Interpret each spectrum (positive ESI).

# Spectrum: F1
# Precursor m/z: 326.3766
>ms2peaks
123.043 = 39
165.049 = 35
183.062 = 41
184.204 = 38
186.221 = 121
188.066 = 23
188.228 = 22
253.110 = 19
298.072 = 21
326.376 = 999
Tentatively Didecyl-dimethylammonium, CCCCCCCCCC[N+](C)(C)CCCCCCCCCC or a related isomer (C22H48N, [M]+). It comes off at 746 s.

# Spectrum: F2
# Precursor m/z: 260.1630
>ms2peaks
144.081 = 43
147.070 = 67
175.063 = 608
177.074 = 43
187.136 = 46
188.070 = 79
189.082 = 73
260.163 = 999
[M+H]+ of C16H21NO2; best candidate, uncertain: 2-heptyl-3-hydroxy-4(1H)-Quinolone, CCCCCCCc1nc2ccccc2c(O)c1O. Estimated probability 0.63. It comes off at 729 s.
Structure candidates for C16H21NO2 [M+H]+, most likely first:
  63% 2-heptyl-3-hydroxy-4(1H)-Quinolone, CCCCCCCc1nc2ccccc2c(O)c1O
  5% 2-heptan-2-yl-3-hydroxy-1H-quinolin-4-one, CCCCCC(C)c1[nH]c2ccccc2c(=O)c1O
  32% other
Fragment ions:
  260.163: C16H22NO2+ (precursor)
  188.070: C11H10NO2+
  144.081: C10H10N+

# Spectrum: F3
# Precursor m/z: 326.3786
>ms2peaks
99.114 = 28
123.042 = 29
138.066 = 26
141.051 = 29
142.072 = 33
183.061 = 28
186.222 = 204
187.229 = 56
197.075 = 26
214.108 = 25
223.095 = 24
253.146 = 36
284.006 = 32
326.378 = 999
Tentatively Didecyl-dimethylammonium, CCCCCCCCCC[N+](C)(C)CCCCCCCCCC or a related isomer (C22H48N, [M]+). It comes off at 704 s.

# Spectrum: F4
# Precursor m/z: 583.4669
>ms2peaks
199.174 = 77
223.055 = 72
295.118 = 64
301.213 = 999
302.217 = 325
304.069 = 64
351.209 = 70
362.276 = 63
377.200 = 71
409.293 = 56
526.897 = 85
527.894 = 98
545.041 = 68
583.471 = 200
Tentative composition C36H64NaO4+. This scan alone may not settle the call. Estimated probability 0.70. It comes off at 715 s.

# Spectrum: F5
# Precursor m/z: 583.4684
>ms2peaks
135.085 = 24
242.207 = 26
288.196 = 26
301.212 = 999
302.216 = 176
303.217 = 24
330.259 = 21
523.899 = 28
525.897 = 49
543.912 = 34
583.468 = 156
Tentative composition C36H64NaO4+. This scan alone may not settle the call. Estimated probability 0.70. It comes off at 711 s.
Fragment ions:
  583.468: C36H64NaO4+ (precursor)
  301.212: C18H30NaO2+

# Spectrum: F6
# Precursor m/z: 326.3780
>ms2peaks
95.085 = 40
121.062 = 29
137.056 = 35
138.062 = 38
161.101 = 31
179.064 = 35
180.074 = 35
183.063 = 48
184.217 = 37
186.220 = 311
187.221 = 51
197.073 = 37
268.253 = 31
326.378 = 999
Tentatively Didecyl-dimethylammonium, CCCCCCCCCC[N+](C)(C)CCCCCCCCCC or a related isomer (C22H48N, [M]+). Estimated probability 0.63. It comes off at 702 s.
Structure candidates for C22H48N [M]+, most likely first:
  33% Didecyl-dimethylammonium, CCCCCCCCCC[N+](C)(C)CCCCCCCCCC
  67% other
Fragment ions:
  326.378: C22H48N+ (precursor)
  186.220: C12H28N+

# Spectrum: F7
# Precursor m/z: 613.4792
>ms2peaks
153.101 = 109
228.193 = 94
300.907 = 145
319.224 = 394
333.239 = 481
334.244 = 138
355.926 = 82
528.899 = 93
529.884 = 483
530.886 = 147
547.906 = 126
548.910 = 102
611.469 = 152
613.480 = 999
Tentative composition C39H65O5+. It comes off at 685 s.

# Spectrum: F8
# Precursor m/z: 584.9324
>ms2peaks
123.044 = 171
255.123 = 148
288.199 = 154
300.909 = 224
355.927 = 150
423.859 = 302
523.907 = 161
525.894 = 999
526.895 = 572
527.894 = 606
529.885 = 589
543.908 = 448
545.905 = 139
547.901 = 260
Likely inorganic or metal-containing ion. Estimated probability 0.80. It comes off at 756 s.

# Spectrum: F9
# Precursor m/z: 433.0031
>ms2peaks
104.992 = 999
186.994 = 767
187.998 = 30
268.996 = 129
Reads as salt cluster ion (C10H15O10Na6+). Estimated probability 0.87. It comes off at 763 s.

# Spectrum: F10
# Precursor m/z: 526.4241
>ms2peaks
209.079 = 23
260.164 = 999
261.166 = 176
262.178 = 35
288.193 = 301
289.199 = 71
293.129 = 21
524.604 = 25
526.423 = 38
Tentative composition C34H56NO3+. Estimated probability 0.68. It comes off at 750 s.
Fragment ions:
  526.423: C34H56NO3+ (precursor)
  288.193: C18H26NO2+
  260.164: C16H22NO2+

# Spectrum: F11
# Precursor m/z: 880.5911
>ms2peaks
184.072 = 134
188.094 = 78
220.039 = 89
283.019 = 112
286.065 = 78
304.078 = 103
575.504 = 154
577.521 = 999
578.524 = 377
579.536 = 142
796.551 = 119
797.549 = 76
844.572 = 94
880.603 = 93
Tentative composition C45H87NO13P+. Estimated probability 0.58. It comes off at 783 s.
Fragment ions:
  797.549: C41H82O12P+
  579.536: C37H71O4+
  577.521: C37H69O4+
  575.504: C37H67O4+
  283.019: C8H12O9P+
  184.072: C5H15NO4P+

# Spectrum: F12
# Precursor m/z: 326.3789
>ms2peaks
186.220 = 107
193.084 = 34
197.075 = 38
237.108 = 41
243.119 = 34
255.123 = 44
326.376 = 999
Tentatively Didecyl-dimethylammonium, CCCCCCCCCC[N+](C)(C)CCCCCCCCCC or a related isomer (C22H48N, [M]+). It comes off at 726 s.

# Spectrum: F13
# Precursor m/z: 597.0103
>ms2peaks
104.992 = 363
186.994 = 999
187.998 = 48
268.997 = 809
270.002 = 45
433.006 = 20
Reads as salt cluster ion (C14H21O14Na8+). Estimated probability 0.94. It comes off at 765 s.

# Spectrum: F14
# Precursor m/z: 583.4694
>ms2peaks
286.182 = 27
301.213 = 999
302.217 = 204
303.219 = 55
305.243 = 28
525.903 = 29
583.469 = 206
Tentative composition C36H64NaO4+. This scan alone may not settle the call. Estimated probability 0.70. It comes off at 714 s.

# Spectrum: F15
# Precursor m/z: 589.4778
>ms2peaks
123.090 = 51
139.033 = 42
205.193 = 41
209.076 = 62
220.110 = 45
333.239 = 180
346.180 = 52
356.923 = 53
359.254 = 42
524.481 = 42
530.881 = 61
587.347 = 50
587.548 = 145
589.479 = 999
Tentative composition C37H65O5+. This scan alone may not settle the call. It comes off at 735 s.

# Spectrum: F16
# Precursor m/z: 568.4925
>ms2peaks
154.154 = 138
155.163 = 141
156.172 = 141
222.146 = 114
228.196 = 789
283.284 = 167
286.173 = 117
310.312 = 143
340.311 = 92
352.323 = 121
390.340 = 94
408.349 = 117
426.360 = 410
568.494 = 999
Tentative composition C34H66NO5+. Estimated probability 0.54. It comes off at 683 s.
Fragment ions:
  568.494: C34H66NO5+ (precursor)
  426.360: C25H48NO4+
  408.349: C25H46NO3+
  228.196: C13H26NO2+
  222.146: C13H20NO2+

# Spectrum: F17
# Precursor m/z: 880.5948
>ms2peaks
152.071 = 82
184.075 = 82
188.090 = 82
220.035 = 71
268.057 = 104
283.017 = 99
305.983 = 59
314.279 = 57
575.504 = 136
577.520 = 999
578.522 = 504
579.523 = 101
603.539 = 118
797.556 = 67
Ion C45H87NO13P+, likely [M+H]+ of C45H86NO13P; structure open. Class: Glycerophospholipids. This scan alone may not settle the call. Estimated probability 0.92. It comes off at 781 s.
Structure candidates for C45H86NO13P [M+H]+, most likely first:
  30% CCCCCCCCC=CCCCCCCCC(=O)OC(COC(=O)CCCCCCCCCCCCCCC)COP(=O)(O)OCCNCC1(O)OCC(O)C(O)C1O
  70% other
Fragment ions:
  797.556: C41H82O12P+
  578.522: C33H73NO4P+
  577.520: C37H69O4+
  575.504: C37H67O4+
  305.983: C5H9NO12P+
  220.035: C7H11NO5P+
  188.090: C8H14NO4+
  184.075: C12H10NO+

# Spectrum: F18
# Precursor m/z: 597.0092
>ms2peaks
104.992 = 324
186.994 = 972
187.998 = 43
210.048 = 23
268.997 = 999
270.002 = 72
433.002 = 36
Reads as salt cluster ion (C14H21O14Na8+). Estimated probability 0.94. It comes off at 763 s.

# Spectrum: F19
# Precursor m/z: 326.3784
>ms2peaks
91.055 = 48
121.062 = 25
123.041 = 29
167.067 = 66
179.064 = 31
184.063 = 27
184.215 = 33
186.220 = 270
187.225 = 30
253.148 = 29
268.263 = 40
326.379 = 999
Tentatively Didecyl-dimethylammonium, CCCCCCCCCC[N+](C)(C)CCCCCCCCCC or a related isomer (C22H48N, [M]+). It comes off at 686 s.

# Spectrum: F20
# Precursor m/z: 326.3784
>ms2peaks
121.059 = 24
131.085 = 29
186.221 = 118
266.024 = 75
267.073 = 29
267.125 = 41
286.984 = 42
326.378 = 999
Tentatively Didecyl-dimethylammonium, CCCCCCCCCC[N+](C)(C)CCCCCCCCCC or a related isomer (C22H48N, [M]+). It comes off at 742 s.

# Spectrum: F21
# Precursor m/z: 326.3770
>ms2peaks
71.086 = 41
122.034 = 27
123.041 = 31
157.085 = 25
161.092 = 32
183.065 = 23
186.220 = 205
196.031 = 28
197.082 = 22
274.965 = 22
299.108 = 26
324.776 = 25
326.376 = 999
Tentatively Didecyl-dimethylammonium, CCCCCCCCCC[N+](C)(C)CCCCCCCCCC or a related isomer (C22H48N, [M]+). It comes off at 744 s.

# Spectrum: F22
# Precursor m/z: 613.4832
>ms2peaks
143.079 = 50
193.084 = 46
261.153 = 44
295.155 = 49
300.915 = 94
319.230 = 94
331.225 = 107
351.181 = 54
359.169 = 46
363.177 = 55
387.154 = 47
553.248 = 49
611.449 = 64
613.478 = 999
Tentative composition C39H65O5+. This scan alone may not settle the call. It comes off at 692 s.

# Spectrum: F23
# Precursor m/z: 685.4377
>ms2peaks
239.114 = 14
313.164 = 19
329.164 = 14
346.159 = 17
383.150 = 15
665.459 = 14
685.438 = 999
Composition C42H63NaO4P+; not identified further. Another ion of the same compound would help confirm this. It comes off at 724 s.

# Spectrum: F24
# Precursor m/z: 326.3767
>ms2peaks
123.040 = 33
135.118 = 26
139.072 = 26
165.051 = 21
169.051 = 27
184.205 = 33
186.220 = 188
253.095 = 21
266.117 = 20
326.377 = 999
Tentatively Didecyl-dimethylammonium, CCCCCCCCCC[N+](C)(C)CCCCCCCCCC or a related isomer (C22H48N, [M]+). Estimated probability 0.56. It comes off at 685 s.
Structure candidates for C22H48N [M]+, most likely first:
  56% Didecyl-dimethylammonium, CCCCCCCCCC[N+](C)(C)CCCCCCCCCC
  5% decyl-dimethyl-(8-methylnonyl)azanium, CCCCCCCCCC[N+](C)(C)CCCCCCCC(C)C
  39% other
Fragment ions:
  326.377: C22H48N+ (precursor)
  186.220: C12H28N+
  184.205: C12H26N+

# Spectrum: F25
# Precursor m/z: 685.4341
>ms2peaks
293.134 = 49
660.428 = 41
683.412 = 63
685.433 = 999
Composition C42H63NaO4P+; not identified further. Another ion of the same compound would help confirm this. It comes off at 721 s.

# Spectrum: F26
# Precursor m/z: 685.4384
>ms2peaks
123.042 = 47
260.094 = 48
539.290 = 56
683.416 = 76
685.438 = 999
Tentative composition C42H63NaO4P+. Another ion of the same compound would help confirm this. It comes off at 717 s.

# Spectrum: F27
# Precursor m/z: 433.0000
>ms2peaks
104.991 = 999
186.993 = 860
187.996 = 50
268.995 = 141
Reads as salt cluster ion (C10H15O10Na6+). Estimated probability 0.87. It comes off at 761 s.

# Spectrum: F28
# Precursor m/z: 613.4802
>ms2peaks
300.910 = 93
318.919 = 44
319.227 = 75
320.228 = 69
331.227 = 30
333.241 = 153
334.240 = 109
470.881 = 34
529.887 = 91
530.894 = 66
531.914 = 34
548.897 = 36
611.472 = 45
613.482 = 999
Tentative composition C39H65O5+. It comes off at 688 s.

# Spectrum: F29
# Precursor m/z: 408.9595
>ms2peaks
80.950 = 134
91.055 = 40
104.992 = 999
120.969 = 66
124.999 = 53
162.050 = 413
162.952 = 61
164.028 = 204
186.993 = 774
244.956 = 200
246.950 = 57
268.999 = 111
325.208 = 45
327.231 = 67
Reads as salt cluster ion (C8H12O8ClNa6+). Estimated probability 0.94. It comes off at 769 s.

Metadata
Source: Pseudomonas aeruginosa
MS platform: impact
Study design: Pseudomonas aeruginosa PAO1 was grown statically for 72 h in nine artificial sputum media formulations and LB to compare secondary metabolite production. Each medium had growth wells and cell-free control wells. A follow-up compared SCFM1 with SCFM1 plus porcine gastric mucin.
Sample metadata: setting: static 24-well plate, 37 C; porcine gastric mucin % w/v: 0.5; strain: PAO1; time: 72 h; medium: Soothill artificial sputum medium
Project: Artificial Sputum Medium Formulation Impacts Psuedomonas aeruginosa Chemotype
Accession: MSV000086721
